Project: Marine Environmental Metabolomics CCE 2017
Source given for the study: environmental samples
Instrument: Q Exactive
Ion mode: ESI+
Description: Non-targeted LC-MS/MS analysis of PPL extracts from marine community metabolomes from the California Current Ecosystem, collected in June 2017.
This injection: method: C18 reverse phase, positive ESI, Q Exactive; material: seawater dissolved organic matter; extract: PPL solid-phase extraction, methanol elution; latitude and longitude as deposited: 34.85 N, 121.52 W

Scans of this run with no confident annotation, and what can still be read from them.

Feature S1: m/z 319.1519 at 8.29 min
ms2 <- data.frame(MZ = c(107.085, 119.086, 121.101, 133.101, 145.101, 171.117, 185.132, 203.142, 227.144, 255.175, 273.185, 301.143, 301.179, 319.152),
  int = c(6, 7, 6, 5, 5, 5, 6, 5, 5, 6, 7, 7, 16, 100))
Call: By mass alone: 119.086 C9H11+, 107.085 C8H11+. No confident formula. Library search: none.

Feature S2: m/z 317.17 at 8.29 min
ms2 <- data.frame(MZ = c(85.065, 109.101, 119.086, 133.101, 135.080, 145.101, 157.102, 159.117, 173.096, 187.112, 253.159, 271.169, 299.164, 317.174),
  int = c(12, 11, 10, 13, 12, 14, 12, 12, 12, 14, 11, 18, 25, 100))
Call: By mass alone: 135.080 C9H11O+, 119.086 C9H11+, 109.101 C8H13+, 85.065 C5H9O+. No confident formula. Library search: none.

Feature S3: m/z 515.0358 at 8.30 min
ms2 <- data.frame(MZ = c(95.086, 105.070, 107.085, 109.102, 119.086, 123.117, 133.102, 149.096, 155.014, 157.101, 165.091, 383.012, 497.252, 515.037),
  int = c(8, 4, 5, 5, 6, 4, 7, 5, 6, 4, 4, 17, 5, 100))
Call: By mass alone: 149.096 C10H13O+, 123.117 C9H15+, 119.086 C9H11+, 109.102 C8H13+, 107.085 C8H11+, 105.070 C8H9+, 95.086 C7H11+. No confident formula. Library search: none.

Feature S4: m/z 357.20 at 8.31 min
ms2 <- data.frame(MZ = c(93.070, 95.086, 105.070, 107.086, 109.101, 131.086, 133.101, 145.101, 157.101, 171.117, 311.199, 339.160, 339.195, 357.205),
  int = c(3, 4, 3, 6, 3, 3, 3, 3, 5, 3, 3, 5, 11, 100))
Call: By mass alone: 171.117 C13H15+, 131.086 C10H11+, 109.101 C8H13+, 107.086 C8H11+, 105.070 C8H9+, 95.086 C7H11+, 93.070 C7H9+. No confident formula. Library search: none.

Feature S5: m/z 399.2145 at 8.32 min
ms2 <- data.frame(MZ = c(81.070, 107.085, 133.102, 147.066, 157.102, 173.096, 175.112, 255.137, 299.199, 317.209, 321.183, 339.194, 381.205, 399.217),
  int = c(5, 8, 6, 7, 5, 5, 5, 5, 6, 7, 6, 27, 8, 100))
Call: By mass alone: 147.066 C6H11O4+, 107.085 C8H11+, 81.070 C6H9+. No confident formula. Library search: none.

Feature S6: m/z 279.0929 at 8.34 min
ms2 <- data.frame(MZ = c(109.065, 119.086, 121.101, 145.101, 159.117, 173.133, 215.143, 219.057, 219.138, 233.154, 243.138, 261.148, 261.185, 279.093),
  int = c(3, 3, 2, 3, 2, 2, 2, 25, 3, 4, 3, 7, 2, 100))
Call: No confident formula. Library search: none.

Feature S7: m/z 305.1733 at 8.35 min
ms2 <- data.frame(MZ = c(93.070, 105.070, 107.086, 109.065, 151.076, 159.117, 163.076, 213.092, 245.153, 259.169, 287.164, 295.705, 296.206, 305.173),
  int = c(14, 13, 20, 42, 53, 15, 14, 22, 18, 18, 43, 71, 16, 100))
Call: By mass alone: 151.076 C9H11O2+, 109.065 C7H9O+, 107.086 C8H11+, 105.070 C8H9+, 93.070 C7H9+. No confident formula. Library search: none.

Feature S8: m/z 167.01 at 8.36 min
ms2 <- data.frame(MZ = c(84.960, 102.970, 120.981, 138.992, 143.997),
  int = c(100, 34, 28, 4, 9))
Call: Likely calcium adduct ion: CaC3H8N2O2Na+. (p = 0.86)

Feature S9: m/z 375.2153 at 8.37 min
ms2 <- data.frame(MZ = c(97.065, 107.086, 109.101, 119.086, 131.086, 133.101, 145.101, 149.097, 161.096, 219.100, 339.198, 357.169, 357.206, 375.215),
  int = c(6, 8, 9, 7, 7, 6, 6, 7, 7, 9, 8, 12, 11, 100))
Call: By mass alone: 149.097 C10H13O+, 131.086 C10H11+, 119.086 C9H11+, 109.101 C8H13+, 107.086 C8H11+, 97.065 C6H9O+. No confident formula. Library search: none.

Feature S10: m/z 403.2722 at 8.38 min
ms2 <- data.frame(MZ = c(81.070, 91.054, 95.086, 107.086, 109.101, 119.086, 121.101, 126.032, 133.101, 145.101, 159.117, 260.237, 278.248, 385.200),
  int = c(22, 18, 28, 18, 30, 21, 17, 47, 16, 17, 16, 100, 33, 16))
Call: By mass alone: 119.086 C9H11+, 109.101 C8H13+, 107.086 C8H11+, 95.086 C7H11+, 91.054 C7H7+, 81.070 C6H9+. No confident formula. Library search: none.

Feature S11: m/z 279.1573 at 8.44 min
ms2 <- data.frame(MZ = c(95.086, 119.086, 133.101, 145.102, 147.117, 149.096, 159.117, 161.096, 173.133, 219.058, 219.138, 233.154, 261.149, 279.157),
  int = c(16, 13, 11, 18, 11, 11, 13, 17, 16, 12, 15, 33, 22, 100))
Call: By mass alone: 147.117 C11H15+, 119.086 C9H11+, 95.086 C7H11+. No confident formula. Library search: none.

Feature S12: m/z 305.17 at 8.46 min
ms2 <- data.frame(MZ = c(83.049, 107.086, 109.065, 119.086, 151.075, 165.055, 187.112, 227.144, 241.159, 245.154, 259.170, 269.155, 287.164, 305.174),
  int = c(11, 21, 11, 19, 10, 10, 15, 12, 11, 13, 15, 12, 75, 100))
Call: Likely calcium adduct ion: CaC13H31NO2S+. (p = 0.53)

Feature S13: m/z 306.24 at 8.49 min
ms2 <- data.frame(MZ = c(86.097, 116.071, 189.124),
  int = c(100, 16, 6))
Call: By mass alone: 116.071 C5H10NO2+, 86.097 C5H12N+. No confident formula. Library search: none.

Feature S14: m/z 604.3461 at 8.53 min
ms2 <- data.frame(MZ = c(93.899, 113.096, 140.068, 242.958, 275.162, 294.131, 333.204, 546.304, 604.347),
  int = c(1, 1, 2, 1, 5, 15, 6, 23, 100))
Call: By mass alone: 113.096 C7H13O+. No confident formula. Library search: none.

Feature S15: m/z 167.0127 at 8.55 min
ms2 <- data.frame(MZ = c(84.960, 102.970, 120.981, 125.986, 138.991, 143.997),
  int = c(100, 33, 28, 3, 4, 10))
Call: Reads as inorganic or metal-containing ion. (p = 0.80)

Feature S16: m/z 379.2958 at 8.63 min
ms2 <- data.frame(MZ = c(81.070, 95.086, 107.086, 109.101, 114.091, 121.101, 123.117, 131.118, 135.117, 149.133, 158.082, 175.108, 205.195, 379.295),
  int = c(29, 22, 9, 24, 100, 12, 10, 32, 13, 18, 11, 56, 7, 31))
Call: By mass alone: 158.082 C7H12NO3+, 149.133 C11H17+, 135.117 C10H15+, 131.118 C6H15N2O+, 123.117 C9H15+, 114.091 C6H12NO+, 109.101 C8H13+, 107.086 C8H11+, 95.086 C7H11+, 81.070 C6H9+. No confident formula. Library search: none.

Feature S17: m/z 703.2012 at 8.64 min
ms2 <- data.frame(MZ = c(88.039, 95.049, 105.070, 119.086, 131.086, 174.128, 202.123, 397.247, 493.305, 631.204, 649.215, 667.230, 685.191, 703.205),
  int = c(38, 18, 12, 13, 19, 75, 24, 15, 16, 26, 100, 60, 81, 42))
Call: By mass alone: 174.128 C12H16N+, 131.086 C10H11+, 119.086 C9H11+, 105.070 C8H9+, 95.049 C6H7O+, 88.039 C3H6NO2+. No confident formula. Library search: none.

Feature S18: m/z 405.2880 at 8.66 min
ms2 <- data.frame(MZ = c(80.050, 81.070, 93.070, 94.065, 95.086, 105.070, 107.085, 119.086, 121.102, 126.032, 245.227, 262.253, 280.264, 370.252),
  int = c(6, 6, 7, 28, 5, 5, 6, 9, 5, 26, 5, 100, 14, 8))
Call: By mass alone: 119.086 C9H11+, 107.085 C8H11+, 105.070 C8H9+, 94.065 C6H8N+, 93.070 C7H9+, 81.070 C6H9+, 80.050 C5H6N+. No confident formula. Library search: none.

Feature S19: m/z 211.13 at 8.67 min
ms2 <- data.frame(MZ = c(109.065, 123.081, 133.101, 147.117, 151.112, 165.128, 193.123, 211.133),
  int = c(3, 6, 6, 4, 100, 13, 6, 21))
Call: No confident formula. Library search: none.

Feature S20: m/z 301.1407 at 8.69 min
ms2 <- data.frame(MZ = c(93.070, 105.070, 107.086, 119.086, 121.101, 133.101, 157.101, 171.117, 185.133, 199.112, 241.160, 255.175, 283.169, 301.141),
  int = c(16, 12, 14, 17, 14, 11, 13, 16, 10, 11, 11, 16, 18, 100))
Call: By mass alone: 171.117 C13H15+, 119.086 C9H11+, 107.086 C8H11+, 105.070 C8H9+, 93.070 C7H9+. No confident formula. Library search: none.

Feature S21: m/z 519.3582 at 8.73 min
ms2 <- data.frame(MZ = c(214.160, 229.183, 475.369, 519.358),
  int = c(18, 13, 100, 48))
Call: No confident formula. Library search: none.

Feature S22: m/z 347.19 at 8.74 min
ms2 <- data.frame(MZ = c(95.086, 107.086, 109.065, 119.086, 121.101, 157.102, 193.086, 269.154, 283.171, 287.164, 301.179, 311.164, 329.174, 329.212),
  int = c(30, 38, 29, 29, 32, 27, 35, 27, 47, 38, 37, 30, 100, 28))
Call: Likely calcium adduct ion: CaC16H34NO2Cl+. (p = 0.64)

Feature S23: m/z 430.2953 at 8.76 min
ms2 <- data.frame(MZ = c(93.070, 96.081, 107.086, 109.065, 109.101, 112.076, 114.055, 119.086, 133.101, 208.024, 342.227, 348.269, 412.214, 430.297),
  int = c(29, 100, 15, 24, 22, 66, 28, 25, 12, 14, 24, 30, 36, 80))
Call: By mass alone: 119.086 C9H11+, 114.055 C5H8NO2+, 112.076 C6H10NO+, 109.101 C8H13+, 109.065 C7H9O+, 107.086 C8H11+, 96.081 C6H10N+, 93.070 C7H9+. No confident formula. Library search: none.

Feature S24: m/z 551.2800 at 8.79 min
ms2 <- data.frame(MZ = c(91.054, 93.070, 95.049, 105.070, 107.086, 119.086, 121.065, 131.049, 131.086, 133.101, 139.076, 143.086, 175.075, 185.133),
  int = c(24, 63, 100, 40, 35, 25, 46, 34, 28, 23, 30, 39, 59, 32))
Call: By mass alone: 143.086 C11H11+, 131.086 C10H11+, 121.065 C8H9O+, 119.086 C9H11+, 107.086 C8H11+, 105.070 C8H9+, 95.049 C6H7O+, 93.070 C7H9+, 91.054 C7H7+. No confident formula. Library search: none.

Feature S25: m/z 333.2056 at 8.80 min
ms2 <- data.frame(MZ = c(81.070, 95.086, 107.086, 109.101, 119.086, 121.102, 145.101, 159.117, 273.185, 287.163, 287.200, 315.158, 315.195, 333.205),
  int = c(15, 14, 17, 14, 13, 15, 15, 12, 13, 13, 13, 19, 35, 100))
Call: By mass alone: 119.086 C9H11+, 109.101 C8H13+, 107.086 C8H11+, 95.086 C7H11+, 81.070 C6H9+. No confident formula. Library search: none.

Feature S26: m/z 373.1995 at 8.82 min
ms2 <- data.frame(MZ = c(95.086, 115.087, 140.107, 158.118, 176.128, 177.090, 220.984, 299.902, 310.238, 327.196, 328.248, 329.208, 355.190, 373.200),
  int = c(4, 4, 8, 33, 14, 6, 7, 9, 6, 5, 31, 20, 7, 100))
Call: By mass alone: 158.118 C8H16NO2+, 140.107 C8H14NO+, 115.087 C5H11N2O+, 95.086 C7H11+. No confident formula. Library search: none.

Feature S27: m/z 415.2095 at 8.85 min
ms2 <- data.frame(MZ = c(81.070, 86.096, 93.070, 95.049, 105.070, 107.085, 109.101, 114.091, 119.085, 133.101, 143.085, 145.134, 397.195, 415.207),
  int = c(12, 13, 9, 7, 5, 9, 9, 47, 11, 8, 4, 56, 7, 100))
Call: By mass alone: 145.134 C7H17N2O+, 119.085 C9H11+, 114.091 C6H12NO+, 109.101 C8H13+, 107.085 C8H11+, 105.070 C8H9+, 95.049 C6H7O+, 93.070 C7H9+, 86.096 C5H12N+, 81.070 C6H9+. No confident formula. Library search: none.

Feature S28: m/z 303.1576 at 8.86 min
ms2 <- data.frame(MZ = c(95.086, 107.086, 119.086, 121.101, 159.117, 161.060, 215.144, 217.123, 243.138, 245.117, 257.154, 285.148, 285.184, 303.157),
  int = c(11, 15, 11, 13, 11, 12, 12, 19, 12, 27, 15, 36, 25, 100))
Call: By mass alone: 119.086 C9H11+, 107.086 C8H11+, 95.086 C7H11+. No confident formula. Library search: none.

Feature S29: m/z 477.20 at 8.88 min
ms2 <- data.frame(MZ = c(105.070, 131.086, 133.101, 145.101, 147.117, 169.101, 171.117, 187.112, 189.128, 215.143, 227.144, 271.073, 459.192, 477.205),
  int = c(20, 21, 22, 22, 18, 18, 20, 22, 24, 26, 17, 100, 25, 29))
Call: By mass alone: 171.117 C13H15+, 169.101 C13H13+, 147.117 C11H15+, 131.086 C10H11+, 105.070 C8H9+. No confident formula. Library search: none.
